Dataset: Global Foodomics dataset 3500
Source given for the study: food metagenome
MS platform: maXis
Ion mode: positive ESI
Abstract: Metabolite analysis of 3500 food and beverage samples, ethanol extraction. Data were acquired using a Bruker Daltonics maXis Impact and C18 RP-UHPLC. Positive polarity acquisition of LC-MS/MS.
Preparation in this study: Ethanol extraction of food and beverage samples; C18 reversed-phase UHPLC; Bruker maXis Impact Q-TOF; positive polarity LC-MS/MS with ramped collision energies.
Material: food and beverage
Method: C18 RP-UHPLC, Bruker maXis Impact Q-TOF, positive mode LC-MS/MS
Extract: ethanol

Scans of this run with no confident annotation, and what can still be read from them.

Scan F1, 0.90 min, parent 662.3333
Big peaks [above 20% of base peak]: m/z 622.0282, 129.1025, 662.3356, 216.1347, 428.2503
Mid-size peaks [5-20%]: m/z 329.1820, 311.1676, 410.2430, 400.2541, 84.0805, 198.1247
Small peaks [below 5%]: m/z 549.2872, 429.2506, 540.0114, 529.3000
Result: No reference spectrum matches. No confident formula. Low-mass fragments fit 129.1025 C6H13N2O+, 84.0805 C5H10N+.

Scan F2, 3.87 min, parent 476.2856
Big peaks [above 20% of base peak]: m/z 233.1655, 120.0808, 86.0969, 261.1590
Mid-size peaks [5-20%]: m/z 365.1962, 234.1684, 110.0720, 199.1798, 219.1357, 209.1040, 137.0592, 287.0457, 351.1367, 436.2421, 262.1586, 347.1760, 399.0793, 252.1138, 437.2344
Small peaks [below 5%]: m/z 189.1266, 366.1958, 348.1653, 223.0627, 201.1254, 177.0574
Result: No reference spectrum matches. No confident formula. Low-mass fragments fit 120.0808 C8H10N+, 86.0969 C5H12N+. Often a marker: 120.0808 (phenylalanine immonium), 86.0969 (leucine or isoleucine immonium); isomers are possible.

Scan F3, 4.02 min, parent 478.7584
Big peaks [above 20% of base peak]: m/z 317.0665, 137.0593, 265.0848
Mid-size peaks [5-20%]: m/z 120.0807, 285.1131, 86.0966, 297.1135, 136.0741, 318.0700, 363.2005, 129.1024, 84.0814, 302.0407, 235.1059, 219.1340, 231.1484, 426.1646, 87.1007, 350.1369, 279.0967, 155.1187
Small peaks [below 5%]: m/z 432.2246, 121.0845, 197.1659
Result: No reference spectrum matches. No confident formula. Low-mass fragments fit 129.1024 C6H13N2O+, 120.0807 C8H10N+, 86.0966 C5H12N+. Often a marker: 120.0807 (phenylalanine immonium); isomers are possible.

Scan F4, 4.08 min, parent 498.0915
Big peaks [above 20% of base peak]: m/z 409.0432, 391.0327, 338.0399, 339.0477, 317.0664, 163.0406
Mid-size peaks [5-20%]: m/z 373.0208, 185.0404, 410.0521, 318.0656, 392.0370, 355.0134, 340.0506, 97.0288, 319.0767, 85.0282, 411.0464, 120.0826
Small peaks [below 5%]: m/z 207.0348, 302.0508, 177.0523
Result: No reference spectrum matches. No confident formula. Low-mass fragments fit 97.0288 C5H5O2+, 85.0282 C4H5O2+.

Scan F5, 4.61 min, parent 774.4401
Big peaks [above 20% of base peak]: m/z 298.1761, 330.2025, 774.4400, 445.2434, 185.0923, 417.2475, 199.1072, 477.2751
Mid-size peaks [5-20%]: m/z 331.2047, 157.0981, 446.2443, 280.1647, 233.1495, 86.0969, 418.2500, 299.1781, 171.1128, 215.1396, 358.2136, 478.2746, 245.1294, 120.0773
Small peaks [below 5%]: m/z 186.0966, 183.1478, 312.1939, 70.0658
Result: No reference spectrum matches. No confident formula. Low-mass fragments fit 171.1128 C8H15N2O2+, 86.0969 C5H12N+.

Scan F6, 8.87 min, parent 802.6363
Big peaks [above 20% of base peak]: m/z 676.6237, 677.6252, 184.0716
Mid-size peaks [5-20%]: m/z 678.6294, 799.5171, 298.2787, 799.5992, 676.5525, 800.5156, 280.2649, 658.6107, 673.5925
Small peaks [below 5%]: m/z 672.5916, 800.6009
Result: Fragment formulas: 676.6237 C43H82NO4+, 672.5916 C43H78NO4+, 658.6107 C43H80NO3+. A weak lead: PC 37:1, C45H88NO8P, [M+H]+.

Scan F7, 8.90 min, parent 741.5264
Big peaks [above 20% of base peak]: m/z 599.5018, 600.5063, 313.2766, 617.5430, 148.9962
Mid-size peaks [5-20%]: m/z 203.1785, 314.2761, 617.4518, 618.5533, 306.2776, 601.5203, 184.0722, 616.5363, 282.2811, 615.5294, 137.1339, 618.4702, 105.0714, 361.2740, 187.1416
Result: Ion formula probably C41H75NO8P+. What was isolated is the M+1 isotope of that ion.

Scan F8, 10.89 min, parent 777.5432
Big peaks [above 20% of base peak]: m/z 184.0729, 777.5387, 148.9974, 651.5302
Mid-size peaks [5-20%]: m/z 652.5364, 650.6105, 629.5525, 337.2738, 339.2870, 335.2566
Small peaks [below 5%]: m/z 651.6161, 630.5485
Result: Ion formula probably C40H78N2O10P+. A better scan would help confirm this.
